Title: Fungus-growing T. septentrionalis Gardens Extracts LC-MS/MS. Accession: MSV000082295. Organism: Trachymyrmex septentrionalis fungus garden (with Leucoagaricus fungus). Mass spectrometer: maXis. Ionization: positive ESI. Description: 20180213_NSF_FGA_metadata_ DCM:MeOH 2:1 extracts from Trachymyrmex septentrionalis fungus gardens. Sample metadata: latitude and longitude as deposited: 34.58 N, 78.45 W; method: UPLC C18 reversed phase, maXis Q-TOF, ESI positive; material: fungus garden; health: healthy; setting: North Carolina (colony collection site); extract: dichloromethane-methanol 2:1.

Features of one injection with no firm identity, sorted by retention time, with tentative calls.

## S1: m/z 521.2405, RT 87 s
strong (>30%): 261.1231 [C14H17N2O3+]
medium (5-30%): 136.0762 [C8H10NO+] 153.0696 [C12H9+] 154.0632 196.0796 203.0704 [C12H11O3+] 233.1293 [C13H17N2O2+] 234.1374 [C13H18N2O2+•] 236.1857 249.1607 [C14H21N2O2+] 262.1293 309.1653 [C24H21+] 319.0876 361.0182 409.8140 469.1049 500.1276
weak (<5%): 442.1394
-> Composition C28H33N4O6+; not identified further. A better scan would help confirm this. Confidence 0.97.

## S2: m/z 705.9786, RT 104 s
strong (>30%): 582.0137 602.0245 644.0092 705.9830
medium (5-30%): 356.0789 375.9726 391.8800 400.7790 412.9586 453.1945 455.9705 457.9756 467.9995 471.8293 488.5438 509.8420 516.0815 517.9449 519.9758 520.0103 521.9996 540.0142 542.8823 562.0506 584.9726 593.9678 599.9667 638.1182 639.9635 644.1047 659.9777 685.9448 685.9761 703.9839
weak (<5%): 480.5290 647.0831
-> Mass differences fit HF to 685.9761, CH2O2 to 659.9777.

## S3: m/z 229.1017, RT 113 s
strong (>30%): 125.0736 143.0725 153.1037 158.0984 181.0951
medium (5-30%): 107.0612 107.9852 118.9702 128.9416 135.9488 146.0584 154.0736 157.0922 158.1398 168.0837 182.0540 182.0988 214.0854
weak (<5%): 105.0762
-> Composition C10H17N2O2S+; not identified further. A better scan would help confirm this.

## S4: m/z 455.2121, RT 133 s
strong (>30%): 215.1384 [C10H19N2O3+]
medium (5-30%): 130.0534 [C8H6N2+•] 139.0947 148.0573 153.1398 [C9H17N2+] 169.1355 181.0945 195.0834 209.0898 216.1437 223.0737 [C13H9N3O+•] 251.1481 [C11H23O6+] 255.0303 304.9049 304.9572 323.1639 [C19H21N3O2+•] 339.1978 383.1426 [C17H23N2O8+ (loss of C3H8N2)] 411.3880
-> Ion C20H31N4O8+, likely [M+H]+ of C20H30N4O8; structure open. A better scan would help confirm this. Confidence 0.71.
Candidates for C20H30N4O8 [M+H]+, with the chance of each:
- CC(C)C(NC(=O)C1CCCN1C(=O)C(CCC(=O)O)NC(=O)C1CCC(=O)N1)C(=O)O (in silico): 0.14
- other: 0.86

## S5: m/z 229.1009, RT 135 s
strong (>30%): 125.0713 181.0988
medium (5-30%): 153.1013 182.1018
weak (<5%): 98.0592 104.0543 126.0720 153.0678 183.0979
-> Best ion formula, uncertain: C10H17N2O2S+. This spectrum alone may not be enough to confirm it.

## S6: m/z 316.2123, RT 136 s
strong (>30%): 102.0926 [C5H12NO+] 316.2081
medium (5-30%): 121.0975 123.1182 [C9H15+] 136.9425 179.0139 205.1003 252.1261 265.1831 270.1585 277.1149 310.1028
weak (<5%): 115.0388
-> Ion C16H30NO5+, likely [M+H]+ of C16H29NO5; structure open. A better scan would help confirm this. Confidence 0.81.
Candidates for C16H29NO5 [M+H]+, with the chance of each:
- COC(=O)CCC(=O)OCCN1C(C)(C)CC(O)CC1(C)C: 0.09
- CC1(C)CC(OC(=O)CCCC(=O)O)CC(C)(C)N1CCO (in silico): 0.03
- other: 0.88

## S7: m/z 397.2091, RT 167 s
strong (>30%): 183.1504 [C10H19N2O+] 229.1564 [C11H21N2O3+] 266.1108
medium (5-30%): 127.0851 137.0445 [C4H9O5+] 137.0697 141.0663 [C6H9N2O2+] 153.0690 [C12H9+] 155.0820 [C7H11N2O2+] 166.9662 168.1113 169.0616 [C7H9N2O3+] 170.0490 [C10H6N2O+•] 171.0804 [C12H11O+] 183.0631 [C7H9N3O3+•] 183.0870 192.1847 193.1032 200.0801 209.0981 211.1519 213.1348 [C9H17N4O2+] 217.0976 [C12H13N2O2+] 238.1246 [C16H16NO+] 239.1289 [C13H19O4+] 262.1420 265.0783 266.1390 [C14H20NO4+] 277.9739 289.0883 293.0503 321.2038 327.0984 327.1451 [C17H19N4O3+ (loss of CH10O3)] 350.1684 395.2059
-> Ion C18H29N4O6+, likely [M+H]+ of C18H28N4O6; structure open. A better scan would help confirm this. Confidence 0.89.
Candidates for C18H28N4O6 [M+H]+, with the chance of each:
- CCC(C)C(NC(=O)C1CCCN1C(=O)CNC(=O)C1CCC(=O)N1)C(=O)O (in silico): 0.11
- CC(C)CC(NC(=O)C1CCCN1C(=O)CNC(=O)C1CCC(=O)N1)C(=O)O (in silico): 0.06
- other: 0.83

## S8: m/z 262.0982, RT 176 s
strong (>30%): 217.0765 [C15H9N2+ (loss of CH3NO)] 262.0985 [precursor]
medium (5-30%): 218.0806 219.0903 [C15H11N2+ (loss of HNCO)] 235.0839 244.0857 [C16H10N3+ (loss of H2O)]
weak (<5%): 98.0942 111.0359 127.0115 130.0633 147.0976 164.0397 183.0455 193.8450 197.1284 207.0797 [C15H11O+ (loss of CHN3)] 215.2051 217.2528 220.0978 235.1185 244.8869 245.0688 249.0983
-> Ion C16H12N3O+, likely [M+H]+ of C16H11N3O; structure open. A better scan would help confirm this. Confidence 0.75.

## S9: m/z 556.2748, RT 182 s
strong (>30%): 556.2735 [precursor]
medium (5-30%): 235.0979 459.2197 [C21H32N4NaO6+ (loss of C5H7NO)] 460.2254
weak (<5%): 145.0761 [C9H9N2+] 162.9970 165.0696 [C13H9+] 183.1340 201.1168 205.0697 213.1207 216.1313 [C7H19N3NaO3+] 230.0933 235.1451 241.1235 [C16H17O2+] 249.0844 252.2113 261.1200 278.0315 295.1836 316.2417 [C21H32O2+•] 331.1625 334.1807 362.1330 362.1660 362.3100 386.1742 404.1483 [C19H22N3O7+] 411.2601 444.2245 460.1758 477.9935 512.2790 528.2787 [C25H39N5NaO6+ (loss of CO)] 529.2731 553.8150
-> Best ion formula, uncertain: C26H39N5NaO7+. Another ion of the same compound would help confirm this. Confidence 0.71.

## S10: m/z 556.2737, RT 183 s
strong (>30%): 459.2213 556.2767 [precursor]
medium (5-30%): 362.1691 441.2058 [C24H29N2O6+] 460.2235
weak (<5%): 157.0811 167.0168 193.1378 213.1236 221.1243 [C7H17N4O4+] 230.0976 231.0736 233.0627 [C7H14NaO7+] 234.0732 235.1012 [C5H16N4NaO5+] 249.0836 251.1187 [C16H15N2O+] 258.9521 301.1681 310.1799 323.1804 326.1525 328.1693 340.1827 341.1941 344.1531 [C11H23N5NaO6+] 352.1258 356.2010 387.1614 402.2010 443.5148 445.2566 459.1422 459.2781 501.1385 512.2832 [C25H39N5NaO5+ (loss of CO2)]
-> Best ion formula, uncertain: C26H39N5NaO7+. Another ion of the same compound would help confirm this. Confidence 0.72.

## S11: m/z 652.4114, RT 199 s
strong (>30%): 133.0868 [C6H13O3+] 177.1121 [C8H17O4+]
medium (5-30%): 131.0742 134.0891 221.1408 [C13H19NO2+•] 265.1696 [C15H23NO3+•] 353.2208 635.3902 [C28H59O15+ (loss of NH3)] 636.4094 652.4141 [precursor]
weak (<5%): 115.0791 133.0554 133.1228 [C7H17O2+] 136.0753 136.1121 175.1066 184.9782 185.0606 195.1139 201.0124 219.1289 246.1018 283.1768 [C12H27O7+] 288.1313 306.1144 327.1956 336.0830 337.1218 354.2292 399.2669 481.1829 489.0730 533.0195 548.1722 591.3522 601.9713
-> [M+NH4]+ of C28H58O15; best candidate, uncertain: HO-PEG14-OH, OCCOCCOCCOCCOCCOCCOCCOCCOCCOCCOCCOCCOCCOCCO. Confidence 0.50.
Candidates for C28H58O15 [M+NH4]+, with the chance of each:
- HO-PEG14-OH, OCCOCCOCCOCCOCCOCCOCCOCCOCCOCCOCCOCCOCCOCCO: 0.50
- other: 0.50

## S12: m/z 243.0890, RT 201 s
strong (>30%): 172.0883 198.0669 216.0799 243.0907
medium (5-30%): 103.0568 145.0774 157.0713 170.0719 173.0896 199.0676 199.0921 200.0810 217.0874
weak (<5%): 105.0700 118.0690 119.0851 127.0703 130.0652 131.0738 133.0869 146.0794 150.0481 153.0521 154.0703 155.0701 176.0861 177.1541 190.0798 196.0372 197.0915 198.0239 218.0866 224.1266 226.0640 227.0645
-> Tentative formulas, best first: C11H16ClN2O2+ (58% of fragment height). If right, neutral C11H15ClN2O2, [M+H]+. If C11H16ClN2O2+: peaks explained: 216.0799 C10H15ClNO2+, 198.0669 C10H13ClNO+, 172.0883 C9H15ClN+, 170.0719 C9H13ClN+. Mass differences fit HCN to 216.0799, CH3NO to 198.0669.

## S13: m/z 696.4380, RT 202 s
strong (>30%): 133.0876
medium (5-30%): 131.0700 [C6H11O3+] 134.0915 177.1145 [C11H15NO+•] 221.1414 [C13H19NO2+•] 679.4077 [C30H63O16+ (loss of NH3)] 680.4178 696.4338 [precursor]
weak (<5%): 117.0789 118.0985 153.0836 171.1143 175.0934 177.0850 219.1183 265.1633 [C12H25O6+] 309.2026 358.0265 397.2292 415.2552 441.2733 485.2872 513.8829 560.2165 569.0140 580.2851 623.9518 635.3904
-> Best ion formula, uncertain: C30H66NO16+. Confidence 0.83.

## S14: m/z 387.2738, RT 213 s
strong (>30%): 205.1328
medium (5-30%): 115.0770 123.1186 172.1355 178.1247 179.1293 196.1306 [C9H19NNaO2+] 255.1643
weak (<5%): 110.0704 115.0378 126.0597 129.0977 131.0500 132.0809 143.0859 [C11H11+] 144.0785 152.1462 186.1101 187.0911 206.1409 207.9067 216.0271 229.1408 [C11H18N4Na+] 235.0694 235.1191 249.9872 253.1119 267.0904 282.1147 283.1254 289.0515 293.9433 295.2011 324.2124 342.2486 361.2094
-> Composition C20H36N4NaO2+; not identified further. A better scan would help confirm this. Confidence 0.96.

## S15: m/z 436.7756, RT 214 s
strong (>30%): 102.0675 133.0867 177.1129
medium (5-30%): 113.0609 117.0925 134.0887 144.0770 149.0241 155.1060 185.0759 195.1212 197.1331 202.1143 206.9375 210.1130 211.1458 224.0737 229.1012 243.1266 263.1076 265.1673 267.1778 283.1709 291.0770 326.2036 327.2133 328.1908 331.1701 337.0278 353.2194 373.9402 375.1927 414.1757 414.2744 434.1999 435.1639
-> By mass alone: 133.0867 C6H13O3+, 113.0609 C6H9O2+. Commonly read as 133.0867 (polyethylene glycol unit), though other structures fit.

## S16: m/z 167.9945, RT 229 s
strong (>30%): 135.0132 [C7H5NS+•] 167.9923 [precursor]
medium (5-30%): 97.0067 109.0104 [C6H5S+ (loss of CHNS)] 119.0560 122.0120 134.0039 136.0214 [C7H6NS+ (loss of S)]
weak (<5%): 124.0170 134.9912 137.0172 149.0182
-> Ion C7H6NS2+, likely [M+H]+ of C7H5NS2; structure open. A better scan would help confirm this. Confidence 0.91.
Candidates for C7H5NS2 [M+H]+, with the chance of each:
- 2-Mercaptobenzothiazole, Sc1nc2ccccc2s1: 0.44
- 1,2,4-benzodithiazine, C1=Nc2ccccc2SS1: 0.03
- other: 0.53
